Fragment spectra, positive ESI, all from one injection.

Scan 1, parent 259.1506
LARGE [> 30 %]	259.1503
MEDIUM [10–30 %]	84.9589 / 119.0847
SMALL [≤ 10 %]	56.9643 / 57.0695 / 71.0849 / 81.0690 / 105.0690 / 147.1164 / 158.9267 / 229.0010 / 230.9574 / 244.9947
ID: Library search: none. Formula: undetermined. By mass alone: 119.0847 C9H11+, 105.0690 C8H9+, 81.0690 C6H9+. Retention 10.8 min.

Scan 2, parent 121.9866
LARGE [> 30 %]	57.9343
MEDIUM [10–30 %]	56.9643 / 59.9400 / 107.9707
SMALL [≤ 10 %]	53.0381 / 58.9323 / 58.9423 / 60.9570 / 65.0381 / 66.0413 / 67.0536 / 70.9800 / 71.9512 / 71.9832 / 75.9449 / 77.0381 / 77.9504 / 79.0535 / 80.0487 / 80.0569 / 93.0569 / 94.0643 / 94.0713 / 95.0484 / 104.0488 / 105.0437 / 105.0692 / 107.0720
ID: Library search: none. Formula: undetermined. Retention 10.8 min.

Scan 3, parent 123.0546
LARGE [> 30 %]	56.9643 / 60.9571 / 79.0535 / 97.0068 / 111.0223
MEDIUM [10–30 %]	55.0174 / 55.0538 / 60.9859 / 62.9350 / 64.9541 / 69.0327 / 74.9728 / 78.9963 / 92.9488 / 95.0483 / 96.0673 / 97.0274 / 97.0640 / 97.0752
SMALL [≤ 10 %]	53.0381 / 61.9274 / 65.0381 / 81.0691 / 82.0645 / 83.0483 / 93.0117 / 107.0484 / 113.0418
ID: Composition C6H7N2O+; not identified further. A better scan would help confirm this. Some main peaks are unassigned, so the spectrum may be mixed. Retention 10.8 min.

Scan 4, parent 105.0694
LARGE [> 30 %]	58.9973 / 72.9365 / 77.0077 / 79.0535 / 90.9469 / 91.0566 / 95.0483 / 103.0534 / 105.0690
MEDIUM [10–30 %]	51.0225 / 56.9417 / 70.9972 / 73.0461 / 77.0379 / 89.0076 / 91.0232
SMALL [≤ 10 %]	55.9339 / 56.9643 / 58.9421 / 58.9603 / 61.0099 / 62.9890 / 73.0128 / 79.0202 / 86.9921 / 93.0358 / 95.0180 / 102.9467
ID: Main product ions: 79.0535 C6H7+, 77.0379 C6H5+, 51.0225 C4H3+. Ion formula probably C8H9+. Some main peaks are unassigned, so the spectrum may be mixed. Retention 10.8 min.

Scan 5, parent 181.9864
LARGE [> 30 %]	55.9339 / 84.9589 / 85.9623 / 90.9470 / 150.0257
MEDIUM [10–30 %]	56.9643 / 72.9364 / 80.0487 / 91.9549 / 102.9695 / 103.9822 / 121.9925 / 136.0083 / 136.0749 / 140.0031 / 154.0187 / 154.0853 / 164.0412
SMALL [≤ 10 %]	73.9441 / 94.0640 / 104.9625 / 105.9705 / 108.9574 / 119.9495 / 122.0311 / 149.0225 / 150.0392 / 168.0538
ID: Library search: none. Formula: undetermined. Retention 10.8 min.

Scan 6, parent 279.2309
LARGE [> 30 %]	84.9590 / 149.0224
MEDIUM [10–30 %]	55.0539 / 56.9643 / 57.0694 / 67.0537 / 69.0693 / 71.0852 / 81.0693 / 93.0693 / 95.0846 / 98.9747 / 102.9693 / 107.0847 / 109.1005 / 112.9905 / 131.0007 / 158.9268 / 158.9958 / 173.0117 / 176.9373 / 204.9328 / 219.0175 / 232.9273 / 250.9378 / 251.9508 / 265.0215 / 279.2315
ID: Main product ions: 95.0846 C7H11+, 93.0693 C7H9+, 81.0693 C6H9+, 71.0852 C5H11+, 67.0537 C5H7+, 57.0694 C4H9+. Ion formula probably C18H31O2+. Some main peaks are unassigned, so the spectrum may be mixed. Retention 10.9 min.

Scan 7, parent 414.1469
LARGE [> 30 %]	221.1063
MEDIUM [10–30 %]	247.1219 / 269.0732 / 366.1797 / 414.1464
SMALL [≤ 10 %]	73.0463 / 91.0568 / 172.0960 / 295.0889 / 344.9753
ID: Fragment formulas: 269.0732 C15H13N2OS+, 172.0960 C8H14NO3+. Likely formula C21H23N3O4S ([M+H]+, ion C21H24N3O4S+). Retention 10.9 min.

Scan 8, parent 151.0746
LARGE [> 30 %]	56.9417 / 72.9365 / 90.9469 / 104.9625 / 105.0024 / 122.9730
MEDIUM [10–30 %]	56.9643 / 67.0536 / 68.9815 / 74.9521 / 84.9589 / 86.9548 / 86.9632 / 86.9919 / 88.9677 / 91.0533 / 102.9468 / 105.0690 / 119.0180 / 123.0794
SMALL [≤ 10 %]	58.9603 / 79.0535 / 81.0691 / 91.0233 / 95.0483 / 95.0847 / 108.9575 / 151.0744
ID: Ion formula probably C9H11O2+. This spectrum alone may not be enough to confirm it. Some main peaks are unassigned, so the spectrum may be mixed. Retention 10.9 min.

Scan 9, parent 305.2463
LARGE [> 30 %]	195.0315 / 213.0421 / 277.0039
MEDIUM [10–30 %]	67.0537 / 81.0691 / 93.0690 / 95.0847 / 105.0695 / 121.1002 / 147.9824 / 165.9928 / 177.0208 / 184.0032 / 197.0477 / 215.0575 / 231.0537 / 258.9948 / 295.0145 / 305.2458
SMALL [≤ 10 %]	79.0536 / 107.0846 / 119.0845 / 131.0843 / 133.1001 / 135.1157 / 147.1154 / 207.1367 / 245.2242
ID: Assigned ions: 121.1002 C9H13+, 95.0847 C7H11+, 81.0691 C6H9+. Ion formula probably C20H33O2+. Some main peaks are unassigned, so the spectrum may be mixed. Retention 10.9 min.

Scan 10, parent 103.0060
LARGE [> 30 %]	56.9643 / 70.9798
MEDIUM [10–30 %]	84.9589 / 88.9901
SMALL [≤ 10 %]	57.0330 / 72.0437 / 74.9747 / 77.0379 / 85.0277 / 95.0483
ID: Reads as inorganic or metal-containing ion. Retention 10.9 min.

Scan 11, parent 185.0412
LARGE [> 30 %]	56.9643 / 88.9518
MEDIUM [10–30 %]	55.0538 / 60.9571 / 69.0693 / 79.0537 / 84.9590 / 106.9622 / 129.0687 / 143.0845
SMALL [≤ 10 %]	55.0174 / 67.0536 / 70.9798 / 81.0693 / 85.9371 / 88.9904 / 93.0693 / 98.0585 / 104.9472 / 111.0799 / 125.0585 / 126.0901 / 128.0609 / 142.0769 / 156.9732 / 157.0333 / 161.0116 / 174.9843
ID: Ion formula probably C6H10NaO5+. This spectrum alone may not be enough to confirm it. Some main peaks are unassigned, so the spectrum may be mixed. Retention 10.9 min.

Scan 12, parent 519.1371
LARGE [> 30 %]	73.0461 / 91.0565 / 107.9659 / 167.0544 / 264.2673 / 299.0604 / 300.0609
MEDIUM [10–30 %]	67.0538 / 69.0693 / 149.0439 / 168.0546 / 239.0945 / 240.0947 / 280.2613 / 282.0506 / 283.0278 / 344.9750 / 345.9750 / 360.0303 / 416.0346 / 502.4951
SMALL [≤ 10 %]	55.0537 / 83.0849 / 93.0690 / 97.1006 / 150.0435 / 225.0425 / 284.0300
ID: Reads as siloxane background ion. A better scan would help confirm this. Retention 10.9 min.

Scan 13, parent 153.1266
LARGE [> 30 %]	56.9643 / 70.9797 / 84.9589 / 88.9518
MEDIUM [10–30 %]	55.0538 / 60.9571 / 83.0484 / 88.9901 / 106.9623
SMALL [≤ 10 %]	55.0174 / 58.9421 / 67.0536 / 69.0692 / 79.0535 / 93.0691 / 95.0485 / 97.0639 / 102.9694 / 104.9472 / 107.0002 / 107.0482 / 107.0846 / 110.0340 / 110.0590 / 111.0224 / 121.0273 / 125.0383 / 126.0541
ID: Main product ions: 83.0484 C5H7O+, 79.0535 C6H7+, 67.0536 C5H7+, 55.0538 C4H7+. Likely formula C10H16O ([M+H]+, ion C10H17O+). Some main peaks are unassigned, so the spectrum may be mixed. Retention 10.9 min.

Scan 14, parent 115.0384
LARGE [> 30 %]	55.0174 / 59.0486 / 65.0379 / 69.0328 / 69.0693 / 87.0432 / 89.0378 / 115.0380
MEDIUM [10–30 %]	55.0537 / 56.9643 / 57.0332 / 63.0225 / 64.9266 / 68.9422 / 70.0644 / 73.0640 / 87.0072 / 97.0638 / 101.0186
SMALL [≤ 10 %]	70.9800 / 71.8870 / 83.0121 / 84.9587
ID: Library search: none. Formula: undetermined. Mass differences fit CO to 87.0432, C2H4 to 87.0072, CH2O2 to 69.0328, C2H4O2 to 55.0174. By mass alone: 65.0379 C5H5+, 59.0486 C3H7O+, 55.0174 C3H3O+. Retention 10.9 min.

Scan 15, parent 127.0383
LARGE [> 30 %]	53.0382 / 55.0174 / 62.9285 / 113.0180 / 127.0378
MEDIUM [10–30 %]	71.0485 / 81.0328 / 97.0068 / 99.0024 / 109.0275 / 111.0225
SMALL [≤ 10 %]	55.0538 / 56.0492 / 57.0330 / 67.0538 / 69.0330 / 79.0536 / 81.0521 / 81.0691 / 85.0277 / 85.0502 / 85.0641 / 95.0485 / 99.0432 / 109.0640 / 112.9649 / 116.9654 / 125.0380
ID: Ion formula probably C6H7O3+. Retention 10.9 min.

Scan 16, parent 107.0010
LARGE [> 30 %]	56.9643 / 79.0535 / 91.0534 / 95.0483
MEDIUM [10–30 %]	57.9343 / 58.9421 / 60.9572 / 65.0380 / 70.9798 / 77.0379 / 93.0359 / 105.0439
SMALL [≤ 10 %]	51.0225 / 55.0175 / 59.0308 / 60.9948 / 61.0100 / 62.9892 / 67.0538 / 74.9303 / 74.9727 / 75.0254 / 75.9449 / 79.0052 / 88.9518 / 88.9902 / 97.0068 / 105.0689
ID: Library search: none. Formula: undetermined. Mass differences fit 2 H2O to 70.9798. Retention 10.9 min.

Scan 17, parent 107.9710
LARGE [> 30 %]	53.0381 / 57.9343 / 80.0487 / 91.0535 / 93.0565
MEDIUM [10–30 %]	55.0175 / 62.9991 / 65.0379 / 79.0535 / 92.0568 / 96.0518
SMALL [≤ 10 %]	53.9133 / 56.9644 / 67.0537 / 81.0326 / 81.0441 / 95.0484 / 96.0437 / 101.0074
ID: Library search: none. Formula: undetermined. Retention 10.9 min.

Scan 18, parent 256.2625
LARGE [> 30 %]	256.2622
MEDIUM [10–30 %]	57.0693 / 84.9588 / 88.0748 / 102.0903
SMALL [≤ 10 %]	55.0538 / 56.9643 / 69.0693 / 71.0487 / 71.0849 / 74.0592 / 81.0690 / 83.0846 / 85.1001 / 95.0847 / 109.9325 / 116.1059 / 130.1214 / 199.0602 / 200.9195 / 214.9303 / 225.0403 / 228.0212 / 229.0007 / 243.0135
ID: Fragment formulas: 102.0903 C5H12NO+, 88.0748 C4H10NO+, 57.0693 C4H9+. Likely Palmitamide, CCCCCCCCCCCCCCCC(N)=O or a close isomer (C16H33NO, [M+H]+). Class: Fatty Acyls. Retention 10.9 min.
Chance of each structure for C16H33NO [M+H]+: Palmitamide, CCCCCCCCCCCCCCCC(N)=O (44%); other (56%)

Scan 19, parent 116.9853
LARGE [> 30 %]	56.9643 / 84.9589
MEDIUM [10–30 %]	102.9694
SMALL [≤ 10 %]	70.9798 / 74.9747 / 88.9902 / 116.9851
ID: Reads as inorganic or metal-containing ion. Retention 10.9 min.

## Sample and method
Organism or sample type: Homo sapiens
Acquired on: Orbitrap Fusion Lumos
Sample: material: plasma (NIST RM 8231 suite); group: suite 2 material A; extract: cold ethanol protein precipitation; method: C18 HSS T3, positive mode
Dataset: RM 8231 Frozen Human Plasma Suite for Metabolomics (Fusion Lumos)
Keywords: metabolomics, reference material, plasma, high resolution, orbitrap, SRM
